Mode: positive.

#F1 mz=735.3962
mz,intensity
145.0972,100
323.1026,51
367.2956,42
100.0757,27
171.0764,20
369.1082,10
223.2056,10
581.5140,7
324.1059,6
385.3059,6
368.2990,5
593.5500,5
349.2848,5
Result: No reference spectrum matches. No formula scored well. By mass alone: 171.0764 C7H11N2O3+, 145.0972 C6H13N2O2+. RT = 8.0 min

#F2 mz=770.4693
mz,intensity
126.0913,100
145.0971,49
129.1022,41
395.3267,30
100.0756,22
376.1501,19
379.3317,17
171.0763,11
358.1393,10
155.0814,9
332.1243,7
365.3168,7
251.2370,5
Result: Ion formula probably C41H64N5O9+. Estimated probability 0.86. RT = 8.3 min.
Annotated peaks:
100.0756 = C5H10NO+
126.0913 = C7H12NO+
129.1022 = C6H13N2O+
145.0971 = C6H13N2O2+
155.0814 = C7H11N2O2+
171.0763 = C7H11N2O3+
251.2370 = C17H31O+
332.1243 = C16H18N3O5+
358.1393 = C18H20N3O5+
365.3168 = C22H41N2O2+
376.1501 = C18H22N3O6+
379.3317 = C23H43N2O2+
395.3267 = C23H43N2O3+

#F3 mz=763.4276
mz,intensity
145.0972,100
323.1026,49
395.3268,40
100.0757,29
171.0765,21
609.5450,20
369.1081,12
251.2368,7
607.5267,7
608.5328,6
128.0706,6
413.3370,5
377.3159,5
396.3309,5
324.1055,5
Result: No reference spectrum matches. No formula scored well. By mass alone: 171.0765 C7H11N2O3+, 145.0972 C6H13N2O2+, 100.0757 C5H10NO+. RT = 8.3 min

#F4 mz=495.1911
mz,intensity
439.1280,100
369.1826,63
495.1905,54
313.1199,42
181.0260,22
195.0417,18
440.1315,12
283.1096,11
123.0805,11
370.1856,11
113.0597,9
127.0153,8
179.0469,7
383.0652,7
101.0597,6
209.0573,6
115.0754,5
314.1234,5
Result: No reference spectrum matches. No formula scored well. Neutral losses: C4H8 to 439.1280. By mass alone: 123.0805 C8H11O+. RT = 6.8 min

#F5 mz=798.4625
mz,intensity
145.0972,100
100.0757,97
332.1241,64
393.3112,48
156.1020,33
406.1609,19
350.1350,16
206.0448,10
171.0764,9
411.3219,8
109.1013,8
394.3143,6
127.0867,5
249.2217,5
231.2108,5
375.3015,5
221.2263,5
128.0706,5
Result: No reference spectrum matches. No formula scored well. By mass alone: 171.0764 C7H11N2O3+, 156.1020 C8H14NO2+, 145.0972 C6H13N2O2+, 127.0867 C6H11N2O+, 109.1013 C8H13+. RT = 8.1 min

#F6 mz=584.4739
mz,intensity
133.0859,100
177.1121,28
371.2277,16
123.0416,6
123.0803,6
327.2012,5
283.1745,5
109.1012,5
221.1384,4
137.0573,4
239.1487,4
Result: Ion formula probably C30H66NO9+. Class: Organooxygen compounds. Estimated probability 0.66. RT = 8.3 min.
Annotated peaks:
109.1012 = C8H13+
123.0803 = C8H11O+
133.0859 = C6H13O3+
177.1121 = C8H17O4+
221.1384 = C10H21O5+
239.1487 = C10H23O6+
283.1745 = C12H27O7+
327.2012 = C14H31O8+
371.2277 = C16H35O9+
Candidates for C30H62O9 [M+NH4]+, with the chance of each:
CCCCCCCCCCCCCCOCCOCCOCCOCCOCCOCCOCCOCCO: 0.47
something else: 0.53

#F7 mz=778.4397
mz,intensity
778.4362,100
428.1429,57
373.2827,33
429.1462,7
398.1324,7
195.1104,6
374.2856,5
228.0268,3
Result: Ion formula probably C40H61N5NaO9+. Estimated probability 0.51. RT = 8.1 min.
Annotated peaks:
195.1104 = C8H16N2NaO2+
228.0268 = C10H7NNaO4+
778.4362 = C40H61N5NaO9+ precursor

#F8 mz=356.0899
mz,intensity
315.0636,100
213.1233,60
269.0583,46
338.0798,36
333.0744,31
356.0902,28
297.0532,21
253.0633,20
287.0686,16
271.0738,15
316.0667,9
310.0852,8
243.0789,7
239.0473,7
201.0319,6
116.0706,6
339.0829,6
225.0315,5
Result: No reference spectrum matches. Candidate ion formulas, none certain: C14H18N3O6S+ (83% of fragment height). Neutral losses: H2O to 338.0798. By mass alone: 116.0706 C5H10NO2+. RT = 1.2 min

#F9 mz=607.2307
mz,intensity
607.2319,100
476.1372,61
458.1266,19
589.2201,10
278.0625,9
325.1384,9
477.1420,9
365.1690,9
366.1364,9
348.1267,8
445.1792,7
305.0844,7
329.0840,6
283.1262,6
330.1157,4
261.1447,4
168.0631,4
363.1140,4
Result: Ion formula probably C23H40N2NaO15+. This ion alone may not settle the call. Estimated probability 0.75. RT = 1.2 min.
Annotated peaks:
168.0631 = C6H11NNaO3+
278.0625 = C11H13NNaO6+
283.1262 = C11H20N2NaO5+
330.1157 = C12H21NNaO8+
348.1267 = C12H23NNaO9+
363.1140 = C11H23O13+
365.1690 = C16H26N2NaO6+
366.1364 = C12H25NNaO10+
445.1792 = C17H30N2NaO10+
458.1266 = C17H25NNaO12+
476.1372 = C17H27NNaO13+
589.2201 = C23H38N2NaO14+ (loss of H2O)
607.2319 = C23H40N2NaO15+ precursor

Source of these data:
Species: Streptomyces sp.
Instrument: Q Exactive
Study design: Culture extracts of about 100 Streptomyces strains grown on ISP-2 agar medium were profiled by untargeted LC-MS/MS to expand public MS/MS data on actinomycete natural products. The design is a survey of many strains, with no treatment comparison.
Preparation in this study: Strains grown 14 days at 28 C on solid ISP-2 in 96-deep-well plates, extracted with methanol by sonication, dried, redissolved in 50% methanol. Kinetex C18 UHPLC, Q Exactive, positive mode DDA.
Time: 14 days
Material: culture extract
Method: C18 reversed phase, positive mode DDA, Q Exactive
Medium: ISP-2 agar
Extract: methanol
Title: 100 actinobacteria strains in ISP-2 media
